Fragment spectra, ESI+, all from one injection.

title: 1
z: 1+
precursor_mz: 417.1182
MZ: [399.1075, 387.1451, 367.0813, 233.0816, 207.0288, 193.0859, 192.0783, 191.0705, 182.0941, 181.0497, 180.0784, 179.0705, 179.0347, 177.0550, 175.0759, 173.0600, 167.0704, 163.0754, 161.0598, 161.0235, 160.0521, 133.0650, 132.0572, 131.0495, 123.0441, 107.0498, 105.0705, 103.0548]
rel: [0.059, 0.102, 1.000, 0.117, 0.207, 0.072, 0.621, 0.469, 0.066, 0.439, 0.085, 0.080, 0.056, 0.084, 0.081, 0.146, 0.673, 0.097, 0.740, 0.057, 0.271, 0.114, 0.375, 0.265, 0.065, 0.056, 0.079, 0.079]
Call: Tentatively Cleomiscosin C, COc1cc(C2Oc3c(OC)cc4ccc(=O)oc4c3OC2CO)cc(OC)c1O or a related isomer (C21H20O9, [M+H]+). Estimated probability 0.52. Eluted at 260 s.
Assigned peaks: 399.1075: C21H19O8+; 367.0813: C20H15O7+; 233.0816: C13H13O4+; 207.0288: C10H7O5+; 193.0859: C11H13O3+; 192.0783: C11H12O3+•; 191.0705: C11H11O3+; 181.0497: C9H9O4+; 179.0705: C10H11O3+; 179.0347: C9H7O4+; 177.0550: C10H9O3+; 175.0759: C11H11O2+; 173.0600: C11H9O2+; 167.0704: C9H11O3+; 163.0754: C10H11O2+; 161.0598: C10H9O2+; 161.0235: C9H5O3+; 160.0521: C10H8O2+•; 133.0650: C9H9O+; 132.0572: C9H8O+•; 131.0495: C9H7O+; 123.0441: C7H7O2+; 107.0498: C7H7O+; 105.0705: C8H9+; 103.0548: C8H7+
Structure candidates for C21H20O9 [M+H]+, most likely first: Cleomiscosin C, COc1cc(C2Oc3c(OC)cc4ccc(=O)oc4c3OC2CO)cc(OC)c1O (23%); Clemiscosin D, COc1cc(C2Oc3c(c(OC)cc4ccc(=O)oc34)OC2CO)cc(OC)c1O (10%); Aleuritin, COc1cc(C2Oc3c(OC)cc4oc(=O)ccc4c3OC2CO)cc(OC)c1O (4%); other (63%)

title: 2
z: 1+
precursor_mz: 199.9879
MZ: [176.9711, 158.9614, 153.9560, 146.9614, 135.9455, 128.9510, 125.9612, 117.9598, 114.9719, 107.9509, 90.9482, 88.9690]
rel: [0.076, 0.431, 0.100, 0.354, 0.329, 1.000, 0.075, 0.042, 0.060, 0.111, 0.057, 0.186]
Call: Reads as inorganic or metal-containing ion. Estimated probability 0.80. Eluted at 243 s.

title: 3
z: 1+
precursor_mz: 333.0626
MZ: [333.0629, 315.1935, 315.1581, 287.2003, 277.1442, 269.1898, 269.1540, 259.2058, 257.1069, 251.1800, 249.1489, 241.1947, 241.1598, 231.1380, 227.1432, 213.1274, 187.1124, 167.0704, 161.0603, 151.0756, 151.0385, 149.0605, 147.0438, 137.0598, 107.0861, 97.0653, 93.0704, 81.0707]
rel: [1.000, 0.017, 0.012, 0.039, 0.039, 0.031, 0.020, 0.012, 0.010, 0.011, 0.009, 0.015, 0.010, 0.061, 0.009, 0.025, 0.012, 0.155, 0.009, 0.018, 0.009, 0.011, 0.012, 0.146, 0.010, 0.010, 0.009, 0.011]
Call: [M+Na]+ of C12H14N4O4S, probably Sulfadimethoxine, COc1cc(NS(=O)(=O)c2ccc(N)cc2)nc(OC)n1. Likely class: Benzene and substituted derivatives. Another ion of the same compound would help confirm this. Estimated probability 0.74. Eluted at 244 s.
Assigned peaks: 333.0629: C12H14N4NaO4S+ precursor; 167.0704: C9H11O3+; 161.0603: C10H9O2+; 151.0756: C9H11O2+; 151.0385: C8H7O3+; 149.0605: C9H9O2+; 147.0438: C9H7O2+; 137.0598: C8H9O2+; 107.0861: C8H11+; 97.0653: C6H9O+; 93.0704: C7H9+; 81.0707: C6H9+

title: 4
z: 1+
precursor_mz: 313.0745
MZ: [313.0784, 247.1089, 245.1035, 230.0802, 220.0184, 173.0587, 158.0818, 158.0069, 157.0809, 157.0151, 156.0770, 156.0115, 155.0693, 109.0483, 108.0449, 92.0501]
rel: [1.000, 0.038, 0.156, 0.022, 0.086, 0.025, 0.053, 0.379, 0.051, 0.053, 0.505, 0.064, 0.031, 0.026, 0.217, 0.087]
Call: Fragments with one fitting formula: 156.0770 C6H10N3O2+, 108.0449 C6H6NO+, 92.0501 C6H6N+. No confident formula. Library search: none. Eluted at 246 s.

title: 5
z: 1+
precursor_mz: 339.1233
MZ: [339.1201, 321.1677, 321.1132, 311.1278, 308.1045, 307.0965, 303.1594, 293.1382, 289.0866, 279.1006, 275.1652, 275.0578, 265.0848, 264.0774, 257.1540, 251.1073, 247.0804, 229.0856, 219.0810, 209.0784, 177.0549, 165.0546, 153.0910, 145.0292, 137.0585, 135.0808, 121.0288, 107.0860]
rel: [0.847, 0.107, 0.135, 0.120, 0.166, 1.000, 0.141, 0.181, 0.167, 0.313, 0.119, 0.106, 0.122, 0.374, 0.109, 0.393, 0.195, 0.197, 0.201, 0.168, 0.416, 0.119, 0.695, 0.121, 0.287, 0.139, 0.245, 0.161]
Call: Mass differences fit H2O to 321.1132, CO to 311.1278, CH4O to 307.0965. Tentative formulas, best first: C20H19O5+ 0.89. Assuming C20H19O5+: fragment formulas: 321.1132 C20H17O4+, 311.1278 C19H19O4+, 307.0965 C19H15O4+, 289.0866 C19H13O3+, 251.1073 C17H15O2+, 229.0856 C14H13O3+, 219.0810 C16H11O+, 177.0549 C10H9O3+, 165.0546 C9H9O3+, 153.0910 C9H13O2+, 145.0292 C9H5O2+, 135.0808 C9H11O+, 121.0288 C7H5O2+, 107.0860 C8H11+. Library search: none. Eluted at 257 s.

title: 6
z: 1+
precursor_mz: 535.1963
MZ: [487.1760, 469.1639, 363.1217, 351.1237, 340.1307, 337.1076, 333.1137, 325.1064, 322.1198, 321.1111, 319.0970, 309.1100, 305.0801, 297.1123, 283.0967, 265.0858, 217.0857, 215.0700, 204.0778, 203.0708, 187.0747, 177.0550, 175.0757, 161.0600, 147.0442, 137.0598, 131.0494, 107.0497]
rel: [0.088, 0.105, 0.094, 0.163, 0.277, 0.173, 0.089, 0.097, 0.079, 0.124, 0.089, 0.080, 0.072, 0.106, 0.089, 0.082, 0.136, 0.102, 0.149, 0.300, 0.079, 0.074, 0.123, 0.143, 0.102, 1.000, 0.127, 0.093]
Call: Tentatively COc1cc(C2Oc3c(OC)cc(C4Oc5c(OC)cc(C=CC=O)cc5C4CO)cc3C2CO)ccc1O or a related isomer (C30H30O9, [M+H]+). Estimated probability 0.51. Eluted at 254 s.
Assigned peaks: 487.1760: C29H27O7+; 351.1237: C21H19O5+; 340.1307: C20H20O5+•; 337.1076: C20H17O5+; 333.1137: C21H17O4+; 319.0970: C20H15O4+; 297.1123: C18H17O4+; 283.0967: C17H15O4+; 265.0858: C17H13O3+; 217.0857: C13H13O3+; 215.0700: C13H11O3+; 204.0778: C12H12O3+•; 203.0708: C12H11O3+; 177.0550: C10H9O3+; 175.0757: C11H11O2+; 161.0600: C10H9O2+; 147.0442: C9H7O2+; 137.0598: C8H9O2+; 131.0494: C9H7O+; 107.0497: C7H7O+
Structure candidates for C30H30O9 [M+H]+, most likely first: COc1cc(C2Oc3c(OC)cc(C4Oc5c(OC)cc(C=CC=O)cc5C4CO)cc3C2CO)ccc1O (43%); other (57%)

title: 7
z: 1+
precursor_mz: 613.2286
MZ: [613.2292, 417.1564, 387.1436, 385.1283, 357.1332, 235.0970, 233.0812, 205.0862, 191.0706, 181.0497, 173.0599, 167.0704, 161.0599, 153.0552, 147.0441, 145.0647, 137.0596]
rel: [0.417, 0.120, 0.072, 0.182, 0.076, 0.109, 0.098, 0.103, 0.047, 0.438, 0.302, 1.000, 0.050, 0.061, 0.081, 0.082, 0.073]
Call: Best ion formula, uncertain: C32H37O12+. Estimated probability 0.82. Eluted at 256 s.
Assigned peaks: 613.2292: C32H37O12+ precursor; 417.1564: C22H25O8+; 387.1436: C21H23O7+; 385.1283: C21H21O7+; 357.1332: C20H21O6+; 235.0970: C13H15O4+; 233.0812: C13H13O4+; 205.0862: C12H13O3+; 191.0706: C11H11O3+; 181.0497: C9H9O4+; 173.0599: C11H9O2+; 167.0704: C9H11O3+; 161.0599: C10H9O2+; 153.0552: C8H9O3+; 147.0441: C9H7O2+; 145.0647: C10H9O+; 137.0596: C8H9O2+

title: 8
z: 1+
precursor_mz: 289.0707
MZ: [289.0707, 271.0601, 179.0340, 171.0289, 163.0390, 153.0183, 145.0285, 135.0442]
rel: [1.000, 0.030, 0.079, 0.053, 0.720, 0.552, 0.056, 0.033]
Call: [M+H]+ of C15H12O6; probably Eriodictyol, O=C1CC(c2ccc(O)c(O)c2)Oc2cc(O)cc(O)c21 or a near isomer. Likely class: Linear 1,3-diarylpropanoids. Estimated probability 0.89. Eluted at 252 s.
Assigned peaks: 289.0707: C15H13O6+ precursor; 271.0601: C15H11O5+; 179.0340: C9H7O4+; 171.0289: C7H7O5+; 163.0390: C9H7O3+; 153.0183: C7H5O4+; 145.0285: C9H5O2+; 135.0442: C8H7O2+
Structure candidates for C15H12O6 [M+H]+, most likely first: Eriodictyol, O=C1CC(c2ccc(O)c(O)c2)Oc2cc(O)cc(O)c21 (47%); 2',3,4,4',6'-pentahydroxychalcone, O=C(C=Cc1ccc(O)c(O)c1)c1c(O)cc(O)cc1O (22%); other (31%)

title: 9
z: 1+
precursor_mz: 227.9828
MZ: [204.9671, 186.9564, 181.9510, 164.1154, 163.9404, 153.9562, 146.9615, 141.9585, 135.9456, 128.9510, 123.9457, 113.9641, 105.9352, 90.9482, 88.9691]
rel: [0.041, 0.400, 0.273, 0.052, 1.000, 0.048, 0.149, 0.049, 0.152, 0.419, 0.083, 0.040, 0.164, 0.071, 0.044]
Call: Reads as inorganic or metal-containing ion. Estimated probability 0.80. Eluted at 255 s.

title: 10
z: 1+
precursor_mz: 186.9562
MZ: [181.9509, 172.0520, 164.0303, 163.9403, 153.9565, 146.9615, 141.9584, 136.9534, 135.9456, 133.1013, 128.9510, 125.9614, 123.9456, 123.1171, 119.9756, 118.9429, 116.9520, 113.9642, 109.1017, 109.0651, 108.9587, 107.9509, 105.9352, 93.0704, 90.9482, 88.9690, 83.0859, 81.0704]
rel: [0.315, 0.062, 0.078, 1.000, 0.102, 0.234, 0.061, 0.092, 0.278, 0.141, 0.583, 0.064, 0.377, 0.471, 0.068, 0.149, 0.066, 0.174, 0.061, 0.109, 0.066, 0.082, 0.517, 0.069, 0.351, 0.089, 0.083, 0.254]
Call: Reads as inorganic or metal-containing ion. Estimated probability 0.80. Eluted at 244 s.

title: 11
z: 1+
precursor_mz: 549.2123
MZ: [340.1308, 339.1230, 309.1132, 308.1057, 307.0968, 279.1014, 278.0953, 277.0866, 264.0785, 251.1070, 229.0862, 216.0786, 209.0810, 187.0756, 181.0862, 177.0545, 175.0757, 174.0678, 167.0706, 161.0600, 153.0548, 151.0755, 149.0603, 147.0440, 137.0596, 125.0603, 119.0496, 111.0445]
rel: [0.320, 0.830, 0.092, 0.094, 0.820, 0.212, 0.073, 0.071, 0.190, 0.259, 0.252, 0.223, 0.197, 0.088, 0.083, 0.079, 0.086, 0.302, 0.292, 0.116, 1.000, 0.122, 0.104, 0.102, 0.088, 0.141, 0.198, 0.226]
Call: Best ion formula, uncertain: C31H33O9+. Estimated probability 0.74. Eluted at 260 s.
Assigned peaks: 340.1308: C20H20O5+•; 339.1230: C20H19O5+; 309.1132: C19H17O4+; 307.0968: C19H15O4+; 279.1014: C18H15O3+; 277.0866: C18H13O3+; 264.0785: C17H12O3+•; 251.1070: C17H15O2+; 229.0862: C14H13O3+; 216.0786: C13H12O3+•; 209.0810: C11H13O4+; 187.0756: C12H11O2+; 181.0862: C10H13O3+; 177.0545: C10H9O3+; 175.0757: C11H11O2+; 174.0678: C11H10O2+•; 167.0706: C9H11O3+; 161.0600: C10H9O2+; 153.0548: C8H9O3+; 151.0755: C9H11O2+; 149.0603: C9H9O2+; 147.0440: C9H7O2+; 137.0596: C8H9O2+; 125.0603: C7H9O2+; 119.0496: C8H7O+; 111.0445: C6H7O2+

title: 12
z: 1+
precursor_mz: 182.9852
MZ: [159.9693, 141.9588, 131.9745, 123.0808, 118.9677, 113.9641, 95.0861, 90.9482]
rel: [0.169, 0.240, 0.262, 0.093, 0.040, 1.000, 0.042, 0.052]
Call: Reads as inorganic or metal-containing ion. Estimated probability 0.80. Eluted at 246 s.

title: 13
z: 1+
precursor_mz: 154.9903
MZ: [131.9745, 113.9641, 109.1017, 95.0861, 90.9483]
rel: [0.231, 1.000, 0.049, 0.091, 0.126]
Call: Probably not a sample metabolite as such: iron adduct ion, FeC4H7N2O+. Estimated probability 0.92. Eluted at 248 s.

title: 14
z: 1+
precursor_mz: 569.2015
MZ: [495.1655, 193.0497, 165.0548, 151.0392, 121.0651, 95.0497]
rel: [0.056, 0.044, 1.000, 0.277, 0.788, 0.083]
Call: Best ion formula, uncertain: C30H33O11+. Estimated probability 0.82. Eluted at 272 s.
Assigned peaks: 495.1655: C27H27O9+; 193.0497: C10H9O4+; 165.0548: C9H9O3+; 151.0392: C8H7O3+; 121.0651: C8H9O+; 95.0497: C6H7O+

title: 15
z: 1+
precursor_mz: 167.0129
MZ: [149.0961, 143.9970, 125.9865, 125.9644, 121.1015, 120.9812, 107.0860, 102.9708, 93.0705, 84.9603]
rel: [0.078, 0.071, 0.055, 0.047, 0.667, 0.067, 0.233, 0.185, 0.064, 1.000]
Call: Reads as inorganic or metal-containing ion. This scan alone may not settle the call. Estimated probability 0.78. Eluted at 264 s.

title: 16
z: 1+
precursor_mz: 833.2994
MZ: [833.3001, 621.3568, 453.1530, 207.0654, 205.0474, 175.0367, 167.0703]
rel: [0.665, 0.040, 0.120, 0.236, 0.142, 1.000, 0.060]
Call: Ion C42H50NaO16+, likely [M+Na]+ of C42H50O16; structure open. Estimated probability 0.82. Eluted at 276 s.
Assigned peaks: 833.3001: C42H50NaO16+ precursor; 453.1530: C23H26NaO8+; 207.0654: C11H11O4+; 205.0474: C9H10NaO4+; 175.0367: C8H8NaO3+; 167.0703: C9H11O3+
Structure candidates for C42H50O16 [M+Na]+, most likely first: COc1cc(C(O)C(CO)Oc2c(OC)cc(C3OCC4C(c5cc(OC)c(OC(CO)C(O)c6ccc(O)c(OC)c6)c(OC)c5)OCC34)cc2OC)ccc1O (22%); COc1cc(C(O)C(CO)Oc2ccc(C(O)C(CO)Oc3c(OC)cc(C4OCC5C(c6cc(OC)c(O)c(OC)c6)OCC45)cc3OC)cc2OC)ccc1O (6%); COc1cc(C(O)C(CO)Oc2c(OC)cc(C(O)C(CO)Oc3c(OC)cc(C4Oc5c(OC)cc(C=CCO)cc5C4CO)cc3OC)cc2OC)ccc1O (5%); COc1cc(C(O)C(CO)Oc2c(OC)cc(C3OCC4C(c5cc(OC)c(OC(CO)C(O)c6cccc(O)c6OC)c(OC)c5)OCC34)cc2OC)ccc1O (4%); other (63%)

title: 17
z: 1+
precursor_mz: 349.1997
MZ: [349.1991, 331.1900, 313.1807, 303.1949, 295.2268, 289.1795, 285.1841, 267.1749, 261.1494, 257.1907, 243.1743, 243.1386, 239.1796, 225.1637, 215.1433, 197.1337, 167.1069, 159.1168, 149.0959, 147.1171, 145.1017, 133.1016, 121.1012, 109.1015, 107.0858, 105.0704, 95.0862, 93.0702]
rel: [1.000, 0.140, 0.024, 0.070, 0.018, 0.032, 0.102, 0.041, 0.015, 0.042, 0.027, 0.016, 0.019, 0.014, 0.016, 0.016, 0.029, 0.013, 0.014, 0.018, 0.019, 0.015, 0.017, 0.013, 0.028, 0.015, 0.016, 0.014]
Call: Mass differences fit H2O to 331.1900, CH2O2 to 303.1949, C2H4O2 to 289.1795, CH2O2 + H2O to 285.1841. Fragments with one fitting formula: 167.1069 C10H15O2+, 159.1168 C12H15+, 149.0959 C10H13O+, 147.1171 C11H15+, 145.1017 C11H13+, 133.1016 C10H13+, 109.1015 C8H13+, 107.0858 C8H11+, 105.0704 C8H9+, 95.0862 C7H11+, 93.0702 C7H9+. No confident formula. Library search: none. Eluted at 275 s.

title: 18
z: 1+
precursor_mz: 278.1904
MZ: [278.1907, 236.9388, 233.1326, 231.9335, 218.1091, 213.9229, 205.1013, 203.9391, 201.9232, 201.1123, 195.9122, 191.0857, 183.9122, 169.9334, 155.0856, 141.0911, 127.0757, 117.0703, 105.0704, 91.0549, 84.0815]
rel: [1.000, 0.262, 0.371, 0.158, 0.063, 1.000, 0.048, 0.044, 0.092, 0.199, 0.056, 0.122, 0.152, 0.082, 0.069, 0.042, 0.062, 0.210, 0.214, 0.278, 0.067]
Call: Composition C20H24N+; not identified further. Eluted at 264 s.

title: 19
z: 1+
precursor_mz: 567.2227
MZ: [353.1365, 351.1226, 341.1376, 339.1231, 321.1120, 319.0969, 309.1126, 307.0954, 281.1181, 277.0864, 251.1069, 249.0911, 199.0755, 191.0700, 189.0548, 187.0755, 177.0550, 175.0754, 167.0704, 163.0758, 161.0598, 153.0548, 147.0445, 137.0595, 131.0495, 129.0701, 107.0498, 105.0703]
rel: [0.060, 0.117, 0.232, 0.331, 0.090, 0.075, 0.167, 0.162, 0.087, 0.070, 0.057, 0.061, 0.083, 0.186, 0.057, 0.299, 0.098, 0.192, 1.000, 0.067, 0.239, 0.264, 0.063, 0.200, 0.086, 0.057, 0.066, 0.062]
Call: Best ion formula, uncertain: C31H35O10+. Estimated probability 0.77. Eluted at 262 s.
Assigned peaks: 351.1226: C21H19O5+; 339.1231: C20H19O5+; 321.1120: C20H17O4+; 319.0969: C20H15O4+; 309.1126: C19H17O4+; 281.1181: C18H17O3+; 277.0864: C18H13O3+; 251.1069: C17H15O2+; 249.0911: C17H13O2+; 199.0755: C13H11O2+; 191.0700: C11H11O3+; 189.0548: C11H9O3+; 187.0755: C12H11O2+; 177.0550: C10H9O3+; 175.0754: C11H11O2+; 167.0704: C9H11O3+; 163.0758: C10H11O2+; 161.0598: C10H9O2+; 153.0548: C8H9O3+; 147.0445: C9H7O2+; 137.0595: C8H9O2+; 131.0495: C9H7O+; 129.0701: C10H9+; 107.0498: C7H7O+; 105.0703: C8H9+

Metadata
Source: Mus musculus
Instrument: Q Exactive
Material: feces
Method: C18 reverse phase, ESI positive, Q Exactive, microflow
Extract: methanol-water (4:1)
Project: 09182020 Mouse diet study microflow
Tags: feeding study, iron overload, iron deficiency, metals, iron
